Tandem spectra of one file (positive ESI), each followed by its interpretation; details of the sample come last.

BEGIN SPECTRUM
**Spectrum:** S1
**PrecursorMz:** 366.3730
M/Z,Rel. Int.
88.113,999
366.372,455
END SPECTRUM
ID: Composition C24H48NO+; not identified further. This scan alone may not settle the call. Observed at 5.4 min.

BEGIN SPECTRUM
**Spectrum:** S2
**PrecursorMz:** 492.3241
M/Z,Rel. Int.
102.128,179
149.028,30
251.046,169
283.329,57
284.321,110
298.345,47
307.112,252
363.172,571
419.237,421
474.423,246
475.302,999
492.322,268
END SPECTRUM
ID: Tentative composition C28H47NO4P+. This ion alone may not settle the call. Observed at 5.7 min.

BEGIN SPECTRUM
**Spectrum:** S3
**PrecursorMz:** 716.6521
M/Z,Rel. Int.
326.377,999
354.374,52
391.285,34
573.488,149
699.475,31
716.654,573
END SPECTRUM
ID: Formula candidates: C46H86NO4+ (score 0.87, explains 71%). Assuming C46H86NO4+: assigned ions: 573.488 C37H65O4+, 354.374 C23H48NO+, 326.377 C22H48N+. Observed at 5.6 min.

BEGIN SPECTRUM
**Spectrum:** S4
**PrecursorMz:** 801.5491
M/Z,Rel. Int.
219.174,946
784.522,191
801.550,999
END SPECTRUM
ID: [M+NH4]+ of C48H69N3O6; best candidate, uncertain: Irganox 3114, CC(C)(C)c1cc(Cn2c(=O)n(Cc3cc(C(C)(C)C)c(O)c(C(C)(C)C)c3)c(=O)n(Cc3cc(C(C)(C)C)c(O)c(C(C)(C)C)c3)c2=O)cc(C(C)(C)C)c1O. Likely class: Benzene and substituted derivatives. (p = 0.65). Observed at 5.6 min.
Assigned peaks: m/z 801.550 precursor | m/z 784.522 C48H70N3O6+ (NH3 lost) | m/z 219.174 C15H23O+
Chance of each structure for C48H69N3O6 [M+NH4]+: 0.65 Irganox 3114, CC(C)(C)c1cc(Cn2c(=O)n(Cc3cc(C(C)(C)C)c(O)c(C(C)(C)C)c3)c(=O)n(Cc3cc(C(C)(C)C)c(O)c(C(C)(C)C)c3)c2=O)cc(C(C)(C)C)c1O | 0.35 not listed

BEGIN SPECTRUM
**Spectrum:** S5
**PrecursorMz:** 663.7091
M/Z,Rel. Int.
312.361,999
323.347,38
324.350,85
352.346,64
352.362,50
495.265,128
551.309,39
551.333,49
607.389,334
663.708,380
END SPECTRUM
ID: Tentative composition C44H91N2O+. (p = 0.65). Observed at 5.4 min.
Assigned peaks: m/z 663.708 precursor | m/z 312.361 C21H46N+

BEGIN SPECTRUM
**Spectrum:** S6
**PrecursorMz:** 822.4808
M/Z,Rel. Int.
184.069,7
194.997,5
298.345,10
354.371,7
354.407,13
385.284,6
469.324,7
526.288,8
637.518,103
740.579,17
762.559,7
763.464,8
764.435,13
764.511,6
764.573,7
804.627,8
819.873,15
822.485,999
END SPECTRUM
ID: Tentative composition C48H69KN3O6+. This ion alone may not settle the call. Observed at 5.7 min.

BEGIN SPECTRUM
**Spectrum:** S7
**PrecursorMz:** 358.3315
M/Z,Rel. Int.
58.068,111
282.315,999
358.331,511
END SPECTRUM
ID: Tentative composition C21H44NO3+. (p = 0.69). Observed at 5.5 min.
Assigned peaks: m/z 358.331 precursor | m/z 282.315 C19H40N+ (C2H4O3 lost)

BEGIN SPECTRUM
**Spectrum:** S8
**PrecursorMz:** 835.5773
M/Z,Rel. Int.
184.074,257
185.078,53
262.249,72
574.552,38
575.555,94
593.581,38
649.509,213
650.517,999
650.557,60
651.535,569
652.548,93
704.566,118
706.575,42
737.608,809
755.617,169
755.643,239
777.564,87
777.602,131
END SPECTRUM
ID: A weak lead: SHexCer 38:2;O2, C44H83NO11S, [M+H]+. The selected precursor is its M+1 isotope peak. (p = 0.66). Observed at 5.8 min.

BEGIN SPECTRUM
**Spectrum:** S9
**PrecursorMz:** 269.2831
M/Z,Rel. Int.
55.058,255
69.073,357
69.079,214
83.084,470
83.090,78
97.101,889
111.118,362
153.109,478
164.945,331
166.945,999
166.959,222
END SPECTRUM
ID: Likely formula C18H36O ([M+H]+, ion C18H37O+). Observed at 5.4 min.

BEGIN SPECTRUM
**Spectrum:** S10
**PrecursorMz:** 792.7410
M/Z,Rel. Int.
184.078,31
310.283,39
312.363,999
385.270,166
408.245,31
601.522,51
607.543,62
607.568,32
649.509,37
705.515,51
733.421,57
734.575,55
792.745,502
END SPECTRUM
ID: Tentative composition C50H98NO5+. This scan alone may not settle the call. (p = 0.73). Observed at 5.4 min.
Assigned peaks: m/z 792.745 precursor | m/z 312.363 C21H46N+

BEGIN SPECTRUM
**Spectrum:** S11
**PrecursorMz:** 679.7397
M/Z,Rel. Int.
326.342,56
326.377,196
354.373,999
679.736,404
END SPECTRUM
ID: Formula candidates: C45H95N2O+ (score 0.38, explains 93%). Observed at 5.6 min.

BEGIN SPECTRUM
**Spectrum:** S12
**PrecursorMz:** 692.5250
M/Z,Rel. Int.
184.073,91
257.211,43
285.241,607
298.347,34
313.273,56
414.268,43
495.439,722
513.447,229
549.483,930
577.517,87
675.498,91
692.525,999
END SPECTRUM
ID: Tentative composition C37H75NO8P+. (p = 0.65). Observed at 5.8 min.
Assigned peaks: m/z 692.525 precursor | m/z 675.498 C37H72O8P+ (NH3 lost) | m/z 549.483 C35H65O4+ | m/z 495.439 C31H59O4+ | m/z 313.273 C19H37O3+ | m/z 285.241 C17H33O3+ | m/z 257.211 C15H29O3+ | m/z 184.073 C5H15NO4P+
Chance of each structure for C37H71O8P [M+NH4]+: 0.24 CCCCCCCCC=CCCCCCCCC(=O)OC(COC(=O)CCCCCCCCCCCCC)COP(=O)(O)OCC | 0.76 not listed

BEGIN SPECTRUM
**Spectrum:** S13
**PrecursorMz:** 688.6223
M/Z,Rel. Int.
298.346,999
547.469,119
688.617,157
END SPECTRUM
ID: Tentative composition C44H82NO4+. (p = 0.55). Observed at 5.7 min.
Assigned peaks: m/z 688.617 precursor | m/z 547.469 C35H63O4+ | m/z 298.346 C20H44N+

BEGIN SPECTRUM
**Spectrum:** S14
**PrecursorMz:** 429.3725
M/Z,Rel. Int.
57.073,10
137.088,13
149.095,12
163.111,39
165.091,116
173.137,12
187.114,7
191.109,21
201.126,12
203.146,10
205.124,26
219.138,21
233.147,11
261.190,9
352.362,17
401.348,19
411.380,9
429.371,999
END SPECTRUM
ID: Composition C29H49O2+; not identified further. This scan alone may not settle the call. (p = 0.93). Observed at 5.5 min.
Assigned peaks: m/z 429.371 precursor | m/z 219.138 C14H19O2+ | m/z 201.126 C14H17O+ | m/z 165.091 C10H13O2+ | m/z 163.111 C11H15O+ | m/z 149.095 C10H13O+

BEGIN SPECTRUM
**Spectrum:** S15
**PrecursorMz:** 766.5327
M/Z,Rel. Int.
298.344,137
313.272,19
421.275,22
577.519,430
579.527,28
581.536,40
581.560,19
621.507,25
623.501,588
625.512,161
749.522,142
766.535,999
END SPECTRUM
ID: Tentative composition C43H77NO8P+. (p = 0.65). Observed at 5.8 min.
Assigned peaks: m/z 766.535 precursor | m/z 577.519 C37H69O4+

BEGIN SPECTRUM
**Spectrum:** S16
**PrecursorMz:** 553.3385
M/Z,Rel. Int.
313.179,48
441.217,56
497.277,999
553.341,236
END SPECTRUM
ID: Mass differences fit C4H8 to 497.277. Formula candidates: C29H50N2O6P+ (score 0.12, explains 64%). Observed at 5.7 min.

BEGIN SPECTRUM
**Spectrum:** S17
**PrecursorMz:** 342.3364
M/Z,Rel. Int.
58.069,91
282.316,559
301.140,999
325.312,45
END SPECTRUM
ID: Tentative composition C21H44NO2+. Observed at 5.5 min.

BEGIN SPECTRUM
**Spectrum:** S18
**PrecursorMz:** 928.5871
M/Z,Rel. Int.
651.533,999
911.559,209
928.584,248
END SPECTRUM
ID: A weak lead: PI 40:6, C49H83O13P, [M+NH4]+. (p = 0.58). Observed at 5.8 min.
Assigned peaks: m/z 928.584 precursor | m/z 911.559 C49H84O13P+ (NH3 lost)

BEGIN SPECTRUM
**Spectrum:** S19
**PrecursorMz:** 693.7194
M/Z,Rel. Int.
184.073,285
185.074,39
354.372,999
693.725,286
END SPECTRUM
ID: Formula candidates: C45H93N2O2+ (score 0.14, explains 49%). Observed at 5.6 min.

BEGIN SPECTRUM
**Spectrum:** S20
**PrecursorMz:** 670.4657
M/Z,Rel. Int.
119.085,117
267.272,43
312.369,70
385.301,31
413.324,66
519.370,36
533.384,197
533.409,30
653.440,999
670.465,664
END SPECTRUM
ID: Likely formula C40H60O7 ([M+NH4]+, ion C40H64NO7+). (p = 0.79). Observed at 5.4 min.
Assigned peaks: m/z 670.465 precursor | m/z 653.440 C40H61O7+ (NH3 lost) | m/z 533.384 C32H53O6+ | m/z 413.324 C24H45O5+ | m/z 119.085 C9H11+
Chance of each structure for C40H60O7 [M+NH4]+: 0.30 CCCCCCCCCCCCCCCCCC(=O)OCC(O)C1OC(c2ccc(C)cc2)OC2COC(c3ccc(C)cc3)OC21 | 0.03 CCCCCCCCCCCCCCCCCC(=O)OCC(O)C1OC(c2ccc(C)c(C)c2)OC2COC(c3ccccc3)OC21 (in silico) | 0.03 CCCCCCCCCCCCCCCC(=O)OCC(O)C1OC(c2ccc(CC)cc2)OC2COC(c3ccc(CC)cc3)OC21 (in silico) | 0.64 not listed

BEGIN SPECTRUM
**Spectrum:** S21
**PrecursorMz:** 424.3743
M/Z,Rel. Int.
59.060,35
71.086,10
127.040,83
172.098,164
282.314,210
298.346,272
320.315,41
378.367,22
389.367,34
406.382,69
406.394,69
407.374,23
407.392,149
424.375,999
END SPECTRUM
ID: Tentative composition C26H50NO3+. This scan alone may not settle the call. Observed at 5.8 min.

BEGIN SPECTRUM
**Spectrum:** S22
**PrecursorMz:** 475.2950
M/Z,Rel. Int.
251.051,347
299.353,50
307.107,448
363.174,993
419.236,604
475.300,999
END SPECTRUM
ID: [M+H]+ of C28H43O4P; best candidate, uncertain: bis(2,4-ditert-butylphenyl) hydrogen phosphate, CC(C)(C)c1ccc(OP(=O)(O)Oc2ccc(C(C)(C)C)cc2C(C)(C)C)c(C(C)(C)C)c1. Likely class: Organic phosphoric acids and derivatives. (p = 0.59). Observed at 5.7 min.
Assigned peaks: m/z 475.300 precursor | m/z 419.236 C24H36O4P+ (C4H8 lost) | m/z 363.174 C20H28O4P+ | m/z 307.107 C16H20O4P+
Chance of each structure for C28H43O4P [M+H]+: 0.59 bis(2,4-ditert-butylphenyl) hydrogen phosphate, CC(C)(C)c1ccc(OP(=O)(O)Oc2ccc(C(C)(C)C)cc2C(C)(C)C)c(C(C)(C)C)c1 | 0.41 not listed

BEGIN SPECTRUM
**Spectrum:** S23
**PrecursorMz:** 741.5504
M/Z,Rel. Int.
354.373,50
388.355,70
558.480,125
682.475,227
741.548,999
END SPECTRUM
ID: Likely formula C39H79N2O7P ([M+Na]+, ion C39H79N2NaO7P+). Likely class: Sphingolipids. (p = 0.83). Observed at 5.6 min.
Assigned peaks: m/z 741.548 precursor | m/z 682.475 C36H70NNaO7P+ (C3H9N lost) | m/z 354.373 C23H48NO+

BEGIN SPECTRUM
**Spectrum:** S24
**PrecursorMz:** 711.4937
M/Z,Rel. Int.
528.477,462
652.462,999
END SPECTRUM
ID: Tentative composition C42H67N2O7+. This ion alone may not settle the call. Observed at 5.4 min.

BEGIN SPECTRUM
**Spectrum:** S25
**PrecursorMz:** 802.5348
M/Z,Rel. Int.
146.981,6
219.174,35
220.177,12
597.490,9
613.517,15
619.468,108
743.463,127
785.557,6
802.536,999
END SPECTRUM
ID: Likely the lipid PC 36:5 (C44H78NO8P, [M+Na]+). (p = 0.83). Observed at 5.7 min.
Assigned peaks: m/z 802.536 precursor | m/z 743.463 C41H69NaO8P+ (C3H9N lost) | m/z 219.174 C15H23O+ | m/z 146.981 C2H5NaO4P+

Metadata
Organism or sample type: Mus musculus
Study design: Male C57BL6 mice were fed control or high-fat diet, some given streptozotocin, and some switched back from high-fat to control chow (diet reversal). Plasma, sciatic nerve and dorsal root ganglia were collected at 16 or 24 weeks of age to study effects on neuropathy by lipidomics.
This injection: treatment: high-fat diet plus streptozotocin; time: 16 weeks of age; strain: C57BL/6; material: dorsal root ganglia
Title: Metabolomics Workbench ST000676 - GNPS - Effect of high fat diet and streptozotocin treatment on neuropathy
